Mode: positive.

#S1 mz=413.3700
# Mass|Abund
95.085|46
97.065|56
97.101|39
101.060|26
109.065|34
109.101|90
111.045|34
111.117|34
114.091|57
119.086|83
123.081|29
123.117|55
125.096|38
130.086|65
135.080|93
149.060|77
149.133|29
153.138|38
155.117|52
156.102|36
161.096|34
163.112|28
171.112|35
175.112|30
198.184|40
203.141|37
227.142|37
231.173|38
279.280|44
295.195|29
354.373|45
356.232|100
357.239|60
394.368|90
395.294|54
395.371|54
Small ions: 163.112 C11H15O+, 156.102 C8H14NO2+, 153.138 C9H17N2+, 149.133 C11H17+, 125.096 C8H13O+, 123.117 C9H15+, 119.086 C9H11+, 111.117 C8H15+, 111.045 C6H7O2+, 109.101 C8H13+, 97.101 C7H13+, 95.085 C7H11+. RT = 26.4 min

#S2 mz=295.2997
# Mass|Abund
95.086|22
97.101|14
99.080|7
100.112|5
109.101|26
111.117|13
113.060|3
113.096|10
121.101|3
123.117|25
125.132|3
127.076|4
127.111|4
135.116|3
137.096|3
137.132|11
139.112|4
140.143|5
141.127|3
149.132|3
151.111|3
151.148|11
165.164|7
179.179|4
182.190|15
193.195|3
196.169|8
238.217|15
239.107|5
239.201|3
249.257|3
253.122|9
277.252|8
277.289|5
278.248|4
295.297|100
Best ion formula, uncertain: C20H39O+. (p = 0.90). RT = 25.6 min.
Peaks: 95.086 C7H11+; 97.101 C7H13+; 99.080 C6H11O+; 109.101 C8H13+; 111.117 C8H15+; 113.096 C7H13O+; 121.101 C9H13+; 123.117 C9H15+; 125.132 C9H17+; 127.111 C8H15O+; 135.116 C10H15+; 137.132 C10H17+; 139.112 C9H15O+; 141.127 C9H17O+; 149.132 C11H17+; 151.148 C11H19+; 165.164 C12H21+; 179.179 C13H23+; 193.195 C14H25+; 249.257 C18H33+; 277.289 C20H37+; 295.297 C20H39O+ precursor

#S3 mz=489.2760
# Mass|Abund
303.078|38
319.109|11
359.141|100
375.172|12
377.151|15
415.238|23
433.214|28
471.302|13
Precursor loses C4H8 to 433.214. Formula candidates: C28H42O5P+ (92% of fragment height). RT = 25.8 min

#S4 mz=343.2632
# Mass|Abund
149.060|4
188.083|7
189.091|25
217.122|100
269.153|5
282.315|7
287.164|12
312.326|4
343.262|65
Formula candidates: C23H35O2+ (58% of fragment height). Under C23H35O2+: peaks explained: 217.122 C14H17O2+, 189.091 C12H13O2+, 149.060 C9H9O2+. RT = 25.5 min

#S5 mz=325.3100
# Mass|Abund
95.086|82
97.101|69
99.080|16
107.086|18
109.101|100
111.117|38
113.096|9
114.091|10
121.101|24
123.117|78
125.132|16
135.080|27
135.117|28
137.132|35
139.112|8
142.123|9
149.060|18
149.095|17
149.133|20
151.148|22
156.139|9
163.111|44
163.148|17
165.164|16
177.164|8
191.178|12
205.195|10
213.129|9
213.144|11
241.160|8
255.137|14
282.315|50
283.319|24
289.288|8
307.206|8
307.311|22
C21H41O2+; most likely C21H40O2 as [M+H]+. No structure assigned. (p = 0.86). RT = 25.7 min.
Peaks: 95.086 C7H11+; 97.101 C7H13+; 99.080 C6H11O+; 107.086 C8H11+; 109.101 C8H13+; 111.117 C8H15+; 113.096 C7H13O+; 121.101 C9H13+; 123.117 C9H15+; 125.132 C9H17+; 135.117 C10H15+; 137.132 C10H17+; 139.112 C9H15O+; 149.133 C11H17+; 151.148 C11H19+; 163.148 C12H19+; 165.164 C12H21+; 177.164 C13H21+; 289.288 C21H37+

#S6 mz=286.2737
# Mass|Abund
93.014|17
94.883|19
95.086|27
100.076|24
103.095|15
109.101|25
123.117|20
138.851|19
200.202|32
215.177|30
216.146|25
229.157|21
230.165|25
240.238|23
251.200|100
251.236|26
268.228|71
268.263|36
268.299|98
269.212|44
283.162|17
C17H36NO2+; most likely C17H35NO2 as [M+H]+. No structure assigned. RT = 26.4 min

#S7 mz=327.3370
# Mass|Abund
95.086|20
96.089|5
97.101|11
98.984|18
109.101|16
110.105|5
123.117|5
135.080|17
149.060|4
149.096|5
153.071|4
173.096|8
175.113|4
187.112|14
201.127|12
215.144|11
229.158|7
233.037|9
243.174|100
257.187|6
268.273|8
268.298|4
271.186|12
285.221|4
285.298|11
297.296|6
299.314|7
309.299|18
Small ions: 123.117 C9H15+, 109.101 C8H13+, 97.101 C7H13+, 95.086 C7H11+. RT = 26.1 min

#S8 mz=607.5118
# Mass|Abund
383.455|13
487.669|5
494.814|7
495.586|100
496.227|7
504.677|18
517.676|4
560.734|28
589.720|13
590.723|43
Reads as inorganic or metal-containing ion. A better scan would help confirm this. (p = 0.66). RT = 26.4 min

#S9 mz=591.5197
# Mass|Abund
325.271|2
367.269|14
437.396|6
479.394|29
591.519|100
Reads as inorganic or metal-containing ion. A better scan would help confirm this. (p = 0.78). RT = 25.7 min

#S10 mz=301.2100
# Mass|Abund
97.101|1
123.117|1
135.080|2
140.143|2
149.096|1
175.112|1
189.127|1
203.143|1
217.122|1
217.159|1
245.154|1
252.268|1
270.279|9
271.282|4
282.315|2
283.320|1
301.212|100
Small ions: 123.117 C9H15+, 97.101 C7H13+. RT = 26.4 min

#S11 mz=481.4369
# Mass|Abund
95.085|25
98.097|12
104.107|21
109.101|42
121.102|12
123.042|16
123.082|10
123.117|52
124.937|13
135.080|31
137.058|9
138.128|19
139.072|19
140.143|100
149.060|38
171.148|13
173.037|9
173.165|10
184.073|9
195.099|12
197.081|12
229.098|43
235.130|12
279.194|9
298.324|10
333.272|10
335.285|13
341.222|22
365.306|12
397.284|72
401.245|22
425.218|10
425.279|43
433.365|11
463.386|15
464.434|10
Small ions: 173.165 C9H21N2O+, 140.143 C9H18N+, 138.128 C9H16N+, 123.117 C9H15+, 121.102 C9H13+, 109.101 C8H13+, 104.107 C5H14NO+, 98.097 C6H12N+, 95.085 C7H11+. RT = 26.1 min

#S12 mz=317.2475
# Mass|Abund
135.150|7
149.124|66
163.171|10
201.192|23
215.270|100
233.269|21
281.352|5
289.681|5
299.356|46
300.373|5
The ion is C21H33O2+. A better scan would help confirm this. Much of the strong signal is not assigned to this ion. RT = 26.1 min

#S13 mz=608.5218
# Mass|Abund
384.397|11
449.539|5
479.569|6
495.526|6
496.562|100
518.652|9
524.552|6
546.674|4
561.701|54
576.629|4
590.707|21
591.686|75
Reads as inorganic or metal-containing ion. A better scan would help confirm this. (p = 0.69). RT = 26.0 min

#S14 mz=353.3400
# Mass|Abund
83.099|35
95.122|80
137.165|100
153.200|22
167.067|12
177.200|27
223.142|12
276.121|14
The ion is C23H45O2+. A better scan would help confirm this. Much of the strong signal is not assigned to this ion. RT = 25.7 min

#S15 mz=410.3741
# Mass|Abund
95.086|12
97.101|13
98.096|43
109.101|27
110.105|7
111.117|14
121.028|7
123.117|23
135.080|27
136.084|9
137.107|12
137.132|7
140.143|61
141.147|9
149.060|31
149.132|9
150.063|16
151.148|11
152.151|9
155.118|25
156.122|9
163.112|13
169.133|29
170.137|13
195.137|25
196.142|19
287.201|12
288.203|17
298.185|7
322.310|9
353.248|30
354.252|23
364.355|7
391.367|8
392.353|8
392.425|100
Small ions: 163.112 C11H15O+, 151.148 C11H19+, 149.132 C11H17+, 140.143 C9H18N+, 137.132 C10H17+, 137.107 C8H13N2+, 123.117 C9H15+, 111.117 C8H15+, 109.101 C8H13+, 98.096 C6H12N+, 97.101 C7H13+, 95.086 C7H11+. RT = 26.3 min

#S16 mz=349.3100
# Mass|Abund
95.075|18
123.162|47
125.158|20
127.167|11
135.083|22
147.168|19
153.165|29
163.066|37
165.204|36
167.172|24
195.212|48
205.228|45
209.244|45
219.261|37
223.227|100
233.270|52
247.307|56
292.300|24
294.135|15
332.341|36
The ion is C23H41O2+. A better scan would help confirm this. Much of the strong signal is not assigned to this ion. RT = 26.3 min

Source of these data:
Source: Homo sapiens
MS platform: LTQ Orbitrap Velos
Preparation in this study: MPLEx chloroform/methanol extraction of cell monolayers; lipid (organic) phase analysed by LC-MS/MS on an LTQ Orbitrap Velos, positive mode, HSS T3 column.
Treatment: icMERS-CoV infection
Material: primary human airway epithelial cells
Method: lipidomics LC-MS/MS positive mode, HSS T3 column, LTQ Orbitrap Velos
Time: 0 h
Data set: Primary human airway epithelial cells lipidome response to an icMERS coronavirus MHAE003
